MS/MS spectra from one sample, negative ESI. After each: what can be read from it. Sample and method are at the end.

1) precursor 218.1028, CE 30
strong (>30%): 72.9918 [C2HO3- (C7H15NO2 lost)]
medium (5-30%): 50.7127 100.0030 [C3H2NO3- (C6H14O2 lost)] 176.0273 187.3228
ID: C9H16NO5-; most likely C9H17NO5 as [M-H]-. No structure assigned. Class: Carboxylic acids and derivatives. Elutes at 6.3 min.

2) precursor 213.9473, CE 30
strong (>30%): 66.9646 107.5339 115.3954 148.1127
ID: Likely inorganic or metal-containing ion. A better scan would help confirm this. Elutes at 6.3 min.

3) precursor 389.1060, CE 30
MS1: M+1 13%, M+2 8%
strong (>30%): 194.0488 [C6H12NO4S- (C6H13NO4S lost)]
weak (<5%): 79.9560 194.0058
ID: Tentative composition C12H25N2O8S2-. Elutes at 6.3 min.

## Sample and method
Sample origin: Arabidopsis thaliana
Acquired on: Thermo Q Exactive HF hybrid Orbitrap
Material: plant tissue
Method: HILIC amide, negative mode
Data set: Arabidopsis Nit1 knockout metabolomics
